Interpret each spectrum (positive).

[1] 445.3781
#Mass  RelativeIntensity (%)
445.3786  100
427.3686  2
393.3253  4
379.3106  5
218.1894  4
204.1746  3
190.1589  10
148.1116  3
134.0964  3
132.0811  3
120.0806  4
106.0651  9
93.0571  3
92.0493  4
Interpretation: Best ion formula, uncertain: C28H49N2O2+. It comes off at 438 s.
Assigned peaks: 445.3786 C28H49N2O2+ (precursor) | 427.3686 C28H47N2O+ (H2O lost) | 393.3253 C27H41N2+ (CH8O2 lost) | 379.3106 C26H39N2+ (C2H10O2 lost) | 218.1894 C15H24N+ | 204.1746 C14H22N+ | 190.1589 C13H20N+ | 148.1116 C10H14N+ | 134.0964 C9H12N+ | 132.0811 C9H10N+ | 120.0806 C8H10N+ | 106.0651 C7H8N+ | 92.0493 C6H6N+

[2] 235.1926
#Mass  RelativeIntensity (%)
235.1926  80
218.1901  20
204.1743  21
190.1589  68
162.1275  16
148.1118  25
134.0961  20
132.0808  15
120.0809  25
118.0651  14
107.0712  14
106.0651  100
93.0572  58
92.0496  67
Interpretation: Fragments with one fitting formula: 162.1275 C11H16N+, 148.1118 C10H14N+, 134.0961 C9H12N+, 132.0808 C9H10N+, 120.0809 C8H10N+, 118.0651 C8H8N+, 106.0651 C7H8N+, 92.0496 C6H6N+. Possible markers: 120.0809 (phenylalanine immonium). No formula scored well. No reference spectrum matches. It comes off at 439 s.

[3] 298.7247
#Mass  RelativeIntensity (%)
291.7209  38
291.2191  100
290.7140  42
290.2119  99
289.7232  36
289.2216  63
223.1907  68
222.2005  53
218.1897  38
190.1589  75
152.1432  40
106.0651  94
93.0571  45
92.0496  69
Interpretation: Fragments with one fitting formula: 92.0496 C6H6N+. No formula scored well. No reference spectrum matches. It comes off at 439 s.

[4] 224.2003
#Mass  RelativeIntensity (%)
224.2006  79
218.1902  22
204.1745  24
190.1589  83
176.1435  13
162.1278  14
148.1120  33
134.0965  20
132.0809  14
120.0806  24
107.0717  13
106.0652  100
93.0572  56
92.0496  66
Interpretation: C14H26NO+; most likely C14H25NO as [M+H]+. No structure assigned. This scan alone may not settle the call. It comes off at 439 s.
Assigned peaks: 224.2006 C14H26NO+ (precursor) | 190.1589 C13H20N+ (CH6O lost) | 176.1435 C12H18N+ (C2H8O lost) | 162.1278 C11H16N+ (C3H10O lost) | 120.0806 C8H10N+ | 106.0652 C7H8N+ | 92.0496 C6H6N+
Chance of each structure for C14H25NO [M+H]+: 10-oxa-8-azatricyclo[9.5.0.03,8]hexadecane, C1CCC2CC3CCCCN3COC2CC1: 20% | not listed: 80%

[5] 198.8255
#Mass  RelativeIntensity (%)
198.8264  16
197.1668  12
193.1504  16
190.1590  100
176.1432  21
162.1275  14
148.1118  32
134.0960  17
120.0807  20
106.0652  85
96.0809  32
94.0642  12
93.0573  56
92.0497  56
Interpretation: No formula scored well. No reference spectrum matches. It comes off at 441 s.

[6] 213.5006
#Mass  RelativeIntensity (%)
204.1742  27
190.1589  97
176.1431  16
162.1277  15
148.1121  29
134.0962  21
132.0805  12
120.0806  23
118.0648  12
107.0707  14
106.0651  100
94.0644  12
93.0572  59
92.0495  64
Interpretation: No formula scored well. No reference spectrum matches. It comes off at 442 s.

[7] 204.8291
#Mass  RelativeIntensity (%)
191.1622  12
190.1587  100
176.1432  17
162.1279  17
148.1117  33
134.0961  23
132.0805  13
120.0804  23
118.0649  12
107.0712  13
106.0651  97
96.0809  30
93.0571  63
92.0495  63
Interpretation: No formula scored well. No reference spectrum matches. It comes off at 446 s.

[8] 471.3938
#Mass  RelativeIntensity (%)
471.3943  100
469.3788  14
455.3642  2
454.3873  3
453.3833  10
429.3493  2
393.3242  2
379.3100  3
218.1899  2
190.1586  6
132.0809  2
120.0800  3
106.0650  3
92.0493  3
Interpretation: Best ion formula, uncertain: C30H51N2O2+. It comes off at 447 s.
Assigned peaks: 471.3943 C30H51N2O2+ (precursor) | 455.3642 C29H47N2O2+ (CH4 lost) | 453.3833 C30H49N2O+ (H2O lost) | 429.3493 C27H45N2O2+ (C3H6 lost) | 393.3242 C27H41N2+ (C3H10O2 lost) | 218.1899 C15H24N+ | 190.1586 C13H20N+ | 132.0809 C9H10N+ | 120.0800 C8H10N+ | 106.0650 C7H8N+ | 92.0493 C6H6N+

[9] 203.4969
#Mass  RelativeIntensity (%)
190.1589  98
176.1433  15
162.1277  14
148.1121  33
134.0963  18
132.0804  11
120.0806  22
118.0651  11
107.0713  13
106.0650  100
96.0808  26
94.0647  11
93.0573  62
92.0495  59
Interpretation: No formula scored well. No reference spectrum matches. It comes off at 448 s.

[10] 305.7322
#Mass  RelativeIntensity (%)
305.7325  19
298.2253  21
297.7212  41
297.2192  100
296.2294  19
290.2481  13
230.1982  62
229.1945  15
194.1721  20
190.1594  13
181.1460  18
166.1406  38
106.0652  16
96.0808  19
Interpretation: Fragments with one fitting formula: 96.0808 C6H10N+. No formula scored well. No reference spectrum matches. It comes off at 449 s.

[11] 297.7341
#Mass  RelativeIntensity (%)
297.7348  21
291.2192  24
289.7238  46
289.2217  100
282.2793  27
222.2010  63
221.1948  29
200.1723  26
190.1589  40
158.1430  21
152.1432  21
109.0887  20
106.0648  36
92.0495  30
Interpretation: Fragments with one fitting formula: 92.0495 C6H6N+. No formula scored well. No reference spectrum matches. It comes off at 449 s.

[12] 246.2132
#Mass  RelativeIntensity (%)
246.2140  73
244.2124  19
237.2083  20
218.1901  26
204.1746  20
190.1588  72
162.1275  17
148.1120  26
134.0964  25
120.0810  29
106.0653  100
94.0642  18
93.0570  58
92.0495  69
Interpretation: No formula scored well. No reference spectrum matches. It comes off at 450 s.

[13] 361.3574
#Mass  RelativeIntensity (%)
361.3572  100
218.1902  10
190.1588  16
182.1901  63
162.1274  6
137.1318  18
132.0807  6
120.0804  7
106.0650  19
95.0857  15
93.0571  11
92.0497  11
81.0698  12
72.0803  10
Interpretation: Best ion formula, uncertain: C24H45N2+. It comes off at 453 s.
Assigned peaks: 361.3572 C24H45N2+ (precursor) | 218.1902 C15H24N+ | 190.1588 C13H20N+ | 182.1901 C12H24N+ | 162.1274 C11H16N+ | 137.1318 C10H17+ | 132.0807 C9H10N+ | 120.0804 C8H10N+ | 106.0650 C7H8N+ | 95.0857 C7H11+ | 92.0497 C6H6N+ | 81.0698 C6H9+ | 72.0803 C4H10N+

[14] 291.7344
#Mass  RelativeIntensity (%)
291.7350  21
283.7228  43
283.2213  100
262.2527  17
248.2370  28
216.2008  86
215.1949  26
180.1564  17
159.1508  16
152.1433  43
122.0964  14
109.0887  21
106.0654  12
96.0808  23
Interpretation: No formula scored well. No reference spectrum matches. It comes off at 454 s.

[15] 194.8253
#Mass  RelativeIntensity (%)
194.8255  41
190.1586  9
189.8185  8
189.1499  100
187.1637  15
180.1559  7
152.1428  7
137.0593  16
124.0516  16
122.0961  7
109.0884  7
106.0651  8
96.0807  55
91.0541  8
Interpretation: No formula scored well. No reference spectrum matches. It comes off at 454 s.

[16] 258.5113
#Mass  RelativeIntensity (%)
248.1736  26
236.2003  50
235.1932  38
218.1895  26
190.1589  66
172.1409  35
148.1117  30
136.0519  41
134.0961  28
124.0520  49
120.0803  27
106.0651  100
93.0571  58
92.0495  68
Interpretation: No formula scored well. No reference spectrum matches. It comes off at 455 s.

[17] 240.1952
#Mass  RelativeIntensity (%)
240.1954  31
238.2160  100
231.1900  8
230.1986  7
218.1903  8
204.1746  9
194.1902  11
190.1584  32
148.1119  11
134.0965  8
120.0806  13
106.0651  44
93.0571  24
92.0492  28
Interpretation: Neutral losses: CH2O2 to 194.1902. No formula scored well. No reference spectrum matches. It comes off at 455 s.

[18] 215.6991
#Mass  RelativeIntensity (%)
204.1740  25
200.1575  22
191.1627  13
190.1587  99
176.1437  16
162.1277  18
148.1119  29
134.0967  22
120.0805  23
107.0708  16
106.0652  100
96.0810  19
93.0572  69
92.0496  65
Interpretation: No formula scored well. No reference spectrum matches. It comes off at 457 s.

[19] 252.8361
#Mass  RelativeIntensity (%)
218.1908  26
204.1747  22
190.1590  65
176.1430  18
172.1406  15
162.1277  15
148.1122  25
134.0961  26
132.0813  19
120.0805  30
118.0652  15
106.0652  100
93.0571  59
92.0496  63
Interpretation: No formula scored well. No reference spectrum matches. It comes off at 458 s.

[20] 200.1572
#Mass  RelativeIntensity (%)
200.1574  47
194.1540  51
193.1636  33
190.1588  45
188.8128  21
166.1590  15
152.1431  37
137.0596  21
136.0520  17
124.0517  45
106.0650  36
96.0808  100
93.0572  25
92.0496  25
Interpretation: No formula scored well. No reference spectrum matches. It comes off at 460 s.

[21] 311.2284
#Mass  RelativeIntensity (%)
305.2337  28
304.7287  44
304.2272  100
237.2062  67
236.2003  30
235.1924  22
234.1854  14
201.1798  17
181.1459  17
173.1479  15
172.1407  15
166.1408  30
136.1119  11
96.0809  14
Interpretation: Fragments with one fitting formula: 136.1119 C9H14N+, 96.0809 C6H10N+. No formula scored well. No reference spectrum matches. It comes off at 461 s.

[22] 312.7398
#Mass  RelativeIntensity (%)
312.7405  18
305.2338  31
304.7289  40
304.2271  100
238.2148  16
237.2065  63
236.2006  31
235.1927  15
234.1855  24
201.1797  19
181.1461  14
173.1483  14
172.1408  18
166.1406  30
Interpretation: No formula scored well. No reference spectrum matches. It comes off at 463 s.

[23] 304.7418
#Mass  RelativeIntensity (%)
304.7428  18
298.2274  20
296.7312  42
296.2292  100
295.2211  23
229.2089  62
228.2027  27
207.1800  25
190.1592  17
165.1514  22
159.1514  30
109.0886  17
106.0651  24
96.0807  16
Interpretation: Fragments with one fitting formula: 96.0807 C6H10N+. No formula scored well. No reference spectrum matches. It comes off at 463 s.

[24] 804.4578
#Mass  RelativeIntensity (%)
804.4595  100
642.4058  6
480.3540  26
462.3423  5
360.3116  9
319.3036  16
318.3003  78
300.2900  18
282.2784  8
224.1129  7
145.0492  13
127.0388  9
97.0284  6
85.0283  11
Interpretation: Neutral losses: C12H20O10 to 480.3540. Fragments with one fitting formula: 85.0283 C4H5O2+. No formula scored well. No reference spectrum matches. It comes off at 463 s.

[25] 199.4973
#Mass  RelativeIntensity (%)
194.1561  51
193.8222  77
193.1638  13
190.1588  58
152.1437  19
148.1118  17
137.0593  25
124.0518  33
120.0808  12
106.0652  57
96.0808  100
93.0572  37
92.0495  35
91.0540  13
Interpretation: No formula scored well. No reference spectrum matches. It comes off at 464 s.

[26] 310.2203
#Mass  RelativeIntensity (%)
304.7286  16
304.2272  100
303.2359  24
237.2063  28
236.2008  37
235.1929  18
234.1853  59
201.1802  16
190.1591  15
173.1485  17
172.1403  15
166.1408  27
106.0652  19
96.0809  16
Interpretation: Fragments with one fitting formula: 106.0652 C7H8N+, 96.0809 C6H10N+. No formula scored well. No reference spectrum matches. It comes off at 465 s.

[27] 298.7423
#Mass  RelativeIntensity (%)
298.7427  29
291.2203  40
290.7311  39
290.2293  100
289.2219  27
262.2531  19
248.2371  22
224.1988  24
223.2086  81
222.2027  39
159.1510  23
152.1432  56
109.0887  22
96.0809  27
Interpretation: Fragments with one fitting formula: 96.0809 C6H10N+. No formula scored well. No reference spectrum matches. It comes off at 466 s.

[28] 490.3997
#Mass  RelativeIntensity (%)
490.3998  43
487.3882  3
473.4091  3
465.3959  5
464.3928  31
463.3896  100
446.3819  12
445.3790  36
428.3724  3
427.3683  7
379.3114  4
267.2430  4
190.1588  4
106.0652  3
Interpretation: Neutral losses: HCN to 463.3896, CH3NO to 445.3790. No formula scored well. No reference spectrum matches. It comes off at 467 s.

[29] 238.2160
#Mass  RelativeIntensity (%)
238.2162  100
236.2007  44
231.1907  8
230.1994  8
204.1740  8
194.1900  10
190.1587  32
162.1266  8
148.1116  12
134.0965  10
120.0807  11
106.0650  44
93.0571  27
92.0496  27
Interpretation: Best ion formula, uncertain: C15H28NO+. This spectrum alone may not be enough to confirm it. It comes off at 468 s.
Assigned peaks: 238.2162 C15H28NO+ (precursor) | 204.1740 C14H22N+ (CH6O lost) | 194.1900 C13H24N+ (C2H4O lost) | 190.1587 C13H20N+ (C2H8O lost) | 120.0807 C8H10N+ | 106.0650 C7H8N+ | 92.0496 C6H6N+

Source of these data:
Organism or sample type: Xestospongia (sponge)
Sample metadata: method: C18 reversed phase, positive ESI, Bruker ImpactII Qq-TOF; setting: Solomon Islands; extract: dichloromethane-methanol (1:1); material: frozen sponge tissue
Title: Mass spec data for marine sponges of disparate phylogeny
Keywords: Marine sponge, Natural products
